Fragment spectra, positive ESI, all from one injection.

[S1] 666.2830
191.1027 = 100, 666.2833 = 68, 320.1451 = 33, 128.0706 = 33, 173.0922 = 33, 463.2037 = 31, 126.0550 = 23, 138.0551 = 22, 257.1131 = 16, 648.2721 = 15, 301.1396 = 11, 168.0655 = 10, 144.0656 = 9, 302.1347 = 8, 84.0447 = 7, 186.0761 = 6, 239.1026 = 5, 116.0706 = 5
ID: [M+H]+ of C26H43N5O15; a weak lead is CC(=O)NC1C(O)OC(CO)C(O)C1OC(C)C(=O)NC(C)C(=O)NC(CCC(=O)NC(CCCC(N)C(=O)O)C(=O)O)C(=O)O or something close to it. It comes off at 4.9 min.
Ranked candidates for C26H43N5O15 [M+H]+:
  CC(=O)NC1C(O)OC(CO)C(O)C1OC(C)C(=O)NC(C)C(=O)NC(CCC(=O)NC(CCCC(N)C(=O)O)C(=O)O)C(=O)O (0.53)
  CC(=O)NC(C=O)C(OC(C)C(=O)NC(C)C(=O)NC(CCC(=O)NC(CCCC(N)C(=O)O)C(=O)O)C(=O)O)C(O)C(O)CO (0.10)
  CC(=O)NC1C(O)OC(CO)C(OC(C)C(=O)NC(C)C(=O)NC(CCC(=O)NC(CCCC(N)C(=O)O)C(=O)O)C(=O)O)C1O (0.05)
  CC(=O)NC1C(O)OC(CO)C(O)C1OC(C)C(=O)NC(C)C(=O)NC(CCC(=O)O)C(=O)NC(CCCC(N)C(=O)O)C(=O)O (0.03)
  other (0.29)
Assigned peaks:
  666.2833 precursor
  648.2721 C26H42N5O14+
  463.2037 C18H31N4O10+
  302.1347 C12H20N3O6+
  301.1396 C13H21N2O6+
  257.1131 C11H17N2O5+
  239.1026 C11H15N2O4+
  191.1027 C7H15N2O4+
  186.0761 C8H12NO4+
  173.0922 C7H13N2O3+
  168.0655 C8H10NO3+
  144.0656 C6H10NO3+
  138.0551 C7H8NO2+
  128.0706 C6H10NO2+
  126.0550 C6H8NO2+
  116.0706 C5H10NO2+
  84.0447 C4H6NO+

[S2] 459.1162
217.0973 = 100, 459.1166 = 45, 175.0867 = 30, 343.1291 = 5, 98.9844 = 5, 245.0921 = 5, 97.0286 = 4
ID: Ranked ion formulas (unconfirmed): C19H24ClN2O9+ (100% of fragment height); C23H20N2NaO7+ (95% of fragment height). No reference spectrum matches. It comes off at 4.6 min.

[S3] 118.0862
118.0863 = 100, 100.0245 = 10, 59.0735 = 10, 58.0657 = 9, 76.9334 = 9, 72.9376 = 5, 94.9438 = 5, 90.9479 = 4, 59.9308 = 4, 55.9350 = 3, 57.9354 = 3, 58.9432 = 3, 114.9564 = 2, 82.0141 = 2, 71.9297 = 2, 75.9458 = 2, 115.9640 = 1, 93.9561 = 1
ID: Composition C5H12NO2+; not identified further. It comes off at 4.4 min.

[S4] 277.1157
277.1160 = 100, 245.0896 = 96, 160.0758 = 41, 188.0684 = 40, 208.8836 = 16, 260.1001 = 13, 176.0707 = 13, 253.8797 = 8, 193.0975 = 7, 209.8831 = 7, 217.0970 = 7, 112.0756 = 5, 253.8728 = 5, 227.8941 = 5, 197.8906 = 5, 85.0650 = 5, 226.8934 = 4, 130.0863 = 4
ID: Ion formula probably C12H18N2NaO4+. It comes off at 4.9 min.
Assigned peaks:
  277.1160 precursor
  245.0896 C11H14N2NaO3+
  217.0970 C12H13N2O2+
  193.0975 C10H13N2O2+
  188.0684 C9H11NNaO2+
  176.0707 C10H10NO2+
  160.0758 C10H10NO+
  112.0756 C6H10NO+
  85.0650 C5H9O+

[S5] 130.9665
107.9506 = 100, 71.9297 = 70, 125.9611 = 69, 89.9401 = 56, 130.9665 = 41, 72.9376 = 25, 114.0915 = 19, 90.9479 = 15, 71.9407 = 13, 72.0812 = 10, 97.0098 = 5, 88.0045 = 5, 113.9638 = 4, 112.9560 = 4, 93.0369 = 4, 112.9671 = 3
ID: Reads as inorganic or metal-containing ion. It comes off at 4.9 min.

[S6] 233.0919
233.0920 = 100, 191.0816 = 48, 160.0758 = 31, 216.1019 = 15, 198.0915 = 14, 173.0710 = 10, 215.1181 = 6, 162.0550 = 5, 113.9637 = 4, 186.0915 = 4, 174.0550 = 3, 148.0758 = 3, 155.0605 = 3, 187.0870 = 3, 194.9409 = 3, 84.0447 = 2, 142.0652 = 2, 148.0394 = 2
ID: C12H13N2O3+; most likely C12H12N2O3 as [M+H]+. No structure assigned. It comes off at 4.7 min.
Assigned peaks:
  233.0920 precursor
  191.0816 C10H11N2O2+
  187.0870 C11H11N2O+
  174.0550 C10H8NO2+
  173.0710 C10H9N2O+
  162.0550 C9H8NO2+
  160.0758 C10H10NO+
  155.0605 C10H7N2+
  148.0758 C9H10NO+
  148.0394 C8H6NO2+
  142.0652 C10H8N+
  84.0447 C4H6NO+

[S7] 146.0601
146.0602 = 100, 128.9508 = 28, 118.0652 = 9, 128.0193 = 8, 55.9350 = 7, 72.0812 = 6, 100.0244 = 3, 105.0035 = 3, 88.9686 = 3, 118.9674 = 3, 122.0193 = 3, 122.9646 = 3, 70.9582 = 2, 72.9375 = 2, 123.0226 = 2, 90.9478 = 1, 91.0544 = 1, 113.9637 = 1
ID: Ion formula probably C9H8NO+. It comes off at 4.8 min.

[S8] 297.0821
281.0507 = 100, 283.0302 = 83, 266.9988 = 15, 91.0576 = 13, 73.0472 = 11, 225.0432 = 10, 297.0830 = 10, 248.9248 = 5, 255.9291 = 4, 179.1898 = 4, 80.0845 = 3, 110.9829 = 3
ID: Likely iron adduct ion: FeC10H25O4S+. It comes off at 4.7 min.

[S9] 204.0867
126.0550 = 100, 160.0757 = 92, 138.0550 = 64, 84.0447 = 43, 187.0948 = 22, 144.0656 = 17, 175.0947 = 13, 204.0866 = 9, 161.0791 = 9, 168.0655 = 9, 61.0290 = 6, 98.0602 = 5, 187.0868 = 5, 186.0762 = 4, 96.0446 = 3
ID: [M+H-H2O]+ of C8H15NO6; probably N-acetylglucosamine, CC(=O)NC1C(O)OC(CO)C(O)C1O or a near isomer. Likely class: Organooxygen compounds. It comes off at 4.9 min.
Ranked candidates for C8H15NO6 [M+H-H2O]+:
  N-acetylglucosamine, CC(=O)NC1C(O)OC(CO)C(O)C1O (0.44)
  N-Acetyl-D-Mannosamine, CC(=O)NC(C=O)C(O)C(O)C(O)CO (0.05)
  other (0.51)
Assigned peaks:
  204.0866 precursor
  186.0762 C8H12NO4+
  168.0655 C8H10NO3+
  144.0656 C6H10NO3+
  138.0550 C7H8NO2+
  126.0550 C6H8NO2+
  98.0602 C5H8NO+
  84.0447 C4H6NO+
  61.0290 C2H5O2+

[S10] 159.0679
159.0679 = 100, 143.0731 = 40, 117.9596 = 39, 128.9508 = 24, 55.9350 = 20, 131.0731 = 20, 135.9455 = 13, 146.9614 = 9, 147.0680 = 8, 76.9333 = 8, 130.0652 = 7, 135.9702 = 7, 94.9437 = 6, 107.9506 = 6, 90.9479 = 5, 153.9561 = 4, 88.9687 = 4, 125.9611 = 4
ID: Neutral losses: CO to 131.0731. Small ions: 130.0652 C9H8N+. Often a marker: 130.0652 (indole methylene); isomers are possible. Formula: undetermined. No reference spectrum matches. It comes off at 5.0 min.

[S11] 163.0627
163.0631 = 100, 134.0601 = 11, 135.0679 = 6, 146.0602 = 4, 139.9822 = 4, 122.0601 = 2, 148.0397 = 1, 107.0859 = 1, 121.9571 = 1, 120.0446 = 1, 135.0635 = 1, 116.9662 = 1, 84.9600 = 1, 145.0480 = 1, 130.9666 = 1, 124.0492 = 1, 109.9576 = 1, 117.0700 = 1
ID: Neutral losses: CO to 135.0679. Small ions: 122.0601 C7H8NO+. Formula: undetermined. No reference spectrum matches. It comes off at 4.9 min.

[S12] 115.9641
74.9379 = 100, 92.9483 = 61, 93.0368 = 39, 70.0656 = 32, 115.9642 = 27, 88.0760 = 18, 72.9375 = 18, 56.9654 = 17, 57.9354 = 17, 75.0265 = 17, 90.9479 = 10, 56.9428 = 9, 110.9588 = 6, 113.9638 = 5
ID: Reads as inorganic or metal-containing ion. It comes off at 4.8 min.

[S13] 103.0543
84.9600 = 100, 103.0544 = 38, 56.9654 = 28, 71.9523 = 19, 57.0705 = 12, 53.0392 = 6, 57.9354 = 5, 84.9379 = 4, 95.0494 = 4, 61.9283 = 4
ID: Ion formula probably C8H7+. This spectrum alone may not be enough to confirm it. Some main peaks are unassigned, so the spectrum may be mixed. It comes off at 4.5 min.

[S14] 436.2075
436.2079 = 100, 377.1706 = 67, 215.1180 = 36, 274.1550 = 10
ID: Ion formula probably C21H30N3O7+. It comes off at 4.9 min.
Ranked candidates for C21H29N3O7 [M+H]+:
  CC(C)CC(NC(=O)C1OCNC(CC(N)=O)C1O)C1Cc2cccc(O)c2C(=O)O1 (0.13)
  other (0.87)
Assigned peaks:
  436.2079 precursor
  377.1706 C19H25N2O6+
  274.1550 C15H20N3O2+
  215.1180 C13H15N2O+

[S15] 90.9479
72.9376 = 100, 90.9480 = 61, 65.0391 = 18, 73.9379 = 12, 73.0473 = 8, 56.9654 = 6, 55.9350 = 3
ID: Neutral losses: H2O to 72.9376. Formula: undetermined. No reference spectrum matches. It comes off at 4.7 min.

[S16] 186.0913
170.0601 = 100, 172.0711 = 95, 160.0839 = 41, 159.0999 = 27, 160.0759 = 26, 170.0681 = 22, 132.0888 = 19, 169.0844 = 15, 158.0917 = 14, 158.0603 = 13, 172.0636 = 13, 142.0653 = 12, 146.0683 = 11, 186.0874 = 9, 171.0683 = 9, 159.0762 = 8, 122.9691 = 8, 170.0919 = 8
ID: C12H12NO+; most likely C12H11NO as [M+H]+. No structure assigned. Some main peaks are unassigned, so the spectrum may be mixed. It comes off at 5.0 min.

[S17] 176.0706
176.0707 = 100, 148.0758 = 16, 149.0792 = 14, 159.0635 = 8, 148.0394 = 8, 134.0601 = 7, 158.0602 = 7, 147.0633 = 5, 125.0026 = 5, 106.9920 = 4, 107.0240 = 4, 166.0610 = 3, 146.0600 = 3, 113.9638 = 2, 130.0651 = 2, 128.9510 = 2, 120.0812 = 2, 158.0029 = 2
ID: Composition C10H10NO2+; not identified further. It comes off at 4.9 min.

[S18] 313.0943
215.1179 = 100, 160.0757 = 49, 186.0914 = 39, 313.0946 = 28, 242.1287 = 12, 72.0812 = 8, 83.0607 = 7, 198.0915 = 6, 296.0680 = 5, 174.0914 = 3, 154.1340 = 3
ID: Neutral losses: H3PO4 to 215.1179. Small ions: 83.0607 C4H7N2+, 72.0812 C4H10N+. Ranked ion formulas (unconfirmed): C14H18ClN2O4+ (87% of fragment height). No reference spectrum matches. It comes off at 5.0 min.

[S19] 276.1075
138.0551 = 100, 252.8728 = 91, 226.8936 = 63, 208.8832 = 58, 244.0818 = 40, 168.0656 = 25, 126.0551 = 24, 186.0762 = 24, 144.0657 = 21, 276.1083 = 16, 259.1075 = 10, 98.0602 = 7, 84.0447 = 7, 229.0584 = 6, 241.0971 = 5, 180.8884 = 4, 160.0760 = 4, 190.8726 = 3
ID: Neutral losses: CH4O to 244.0818, C5H8O4 to 144.0657. Small ions: 168.0656 C8H10NO3+, 144.0657 C6H10NO3+, 138.0551 C7H8NO2+, 126.0551 C6H8NO2+, 98.0602 C5H8NO+, 84.0447 C4H6NO+. Formula: undetermined. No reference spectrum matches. It comes off at 4.8 min.

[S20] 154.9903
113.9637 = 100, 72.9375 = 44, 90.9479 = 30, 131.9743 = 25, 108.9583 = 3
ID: Reads as inorganic or metal-containing ion. It comes off at 4.8 min.

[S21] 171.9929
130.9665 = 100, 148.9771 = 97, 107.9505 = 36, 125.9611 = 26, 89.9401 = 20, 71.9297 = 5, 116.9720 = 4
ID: Reads as inorganic or metal-containing ion. It comes off at 4.7 min.

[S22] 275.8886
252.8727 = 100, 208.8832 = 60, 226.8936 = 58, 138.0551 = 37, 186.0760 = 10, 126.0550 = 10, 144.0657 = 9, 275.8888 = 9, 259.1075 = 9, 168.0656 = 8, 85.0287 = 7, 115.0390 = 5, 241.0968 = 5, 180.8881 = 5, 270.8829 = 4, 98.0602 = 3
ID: Reads as inorganic or metal-containing ion. It comes off at 4.8 min.

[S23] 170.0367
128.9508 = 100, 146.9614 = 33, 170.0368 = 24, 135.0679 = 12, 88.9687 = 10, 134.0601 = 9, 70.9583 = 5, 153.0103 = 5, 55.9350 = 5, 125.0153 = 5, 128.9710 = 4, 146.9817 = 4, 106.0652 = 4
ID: Reads as inorganic or metal-containing ion. It comes off at 4.6 min.

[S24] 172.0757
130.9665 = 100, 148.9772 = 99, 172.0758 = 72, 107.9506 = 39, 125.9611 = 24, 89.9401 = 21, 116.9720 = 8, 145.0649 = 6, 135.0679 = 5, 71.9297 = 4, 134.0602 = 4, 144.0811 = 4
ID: Composition C11H10NO+; not identified further. Another ion of the same compound would help confirm this. Some main peaks are unassigned, so the spectrum may be mixed. It comes off at 4.6 min.

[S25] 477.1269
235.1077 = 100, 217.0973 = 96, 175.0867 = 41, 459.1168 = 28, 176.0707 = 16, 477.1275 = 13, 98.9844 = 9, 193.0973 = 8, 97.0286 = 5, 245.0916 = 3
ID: Neutral losses: H2O to 459.1168. Ranked ion formulas (unconfirmed): C23H22N2NaO8+ (96% of fragment height). Top candidate: [M+Na]+ of C23H22N2O8. Assuming C23H22N2NaO8+: main product ions: 459.1168 C23H20N2NaO7+, 235.1077 C12H15N2O3+, 217.0973 C12H13N2O2+, 193.0973 C10H13N2O2+, 176.0707 C10H10NO2+, 175.0867 C10H11N2O+, 97.0286 C5H5O2+. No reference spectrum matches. It comes off at 4.7 min.

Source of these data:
Species: Caenorhabditis elegans
Mass spectrometer: Q Exactive HF
Sample: strain: N2 (wild type); method: positive mode, MS2 top10; material: worm body (endo-metabolome); genotype: wild type
Project: Serotonin biosynthesis and metabolism in C. elegans
Keywords: metabolomics, C. elegans, serotonin, tryptophan hydroxylase, phenylalanine hydroxylase, biosynthesis
